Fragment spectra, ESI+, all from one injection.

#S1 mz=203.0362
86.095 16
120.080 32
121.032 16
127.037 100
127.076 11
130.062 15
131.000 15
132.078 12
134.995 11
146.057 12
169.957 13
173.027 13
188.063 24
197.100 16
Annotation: Not annotated. Retention 73 s.

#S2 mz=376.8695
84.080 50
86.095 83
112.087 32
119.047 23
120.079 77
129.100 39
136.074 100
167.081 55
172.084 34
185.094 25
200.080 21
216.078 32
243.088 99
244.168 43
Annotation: Small ions: 86.095 C5H12N+, 84.080 C5H10N+. Commonly read as 86.095 (leucine or isoleucine immonium), 84.080 (lysine or pipecolate immonium), though other structures fit. Retention 143 s.

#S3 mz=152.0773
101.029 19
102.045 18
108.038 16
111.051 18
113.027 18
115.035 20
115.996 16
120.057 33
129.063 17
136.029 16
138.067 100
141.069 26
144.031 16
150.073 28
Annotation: Not annotated. Retention 211 s.

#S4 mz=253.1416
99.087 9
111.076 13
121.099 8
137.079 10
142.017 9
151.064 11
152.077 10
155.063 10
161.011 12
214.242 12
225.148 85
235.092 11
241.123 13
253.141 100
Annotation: Tentative composition C14H21O4+. This scan alone may not settle the call. Retention 227 s.

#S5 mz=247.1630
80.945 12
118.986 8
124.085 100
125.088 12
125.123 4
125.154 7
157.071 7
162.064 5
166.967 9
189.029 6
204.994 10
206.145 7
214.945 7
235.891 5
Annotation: Tentative composition C11H23N2O4+. This scan alone may not settle the call. Retention 586 s.

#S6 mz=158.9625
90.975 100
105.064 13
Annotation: Probably not a sample metabolite as such: salt cluster ion, C2H2O4Na3+. This scan alone may not settle the call. Retention 594 s.

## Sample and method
Study organism: Homo sapiens
Acquired on: maXis
Medium: reinforced clostridial medium
Setting: anaerobic
Method: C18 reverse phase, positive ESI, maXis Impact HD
Material: culture supernatant
Strain: Propionibacterium acnes HL053PA2
Extract: SPE, 100% methanol elution
Title: HMP cultures full set
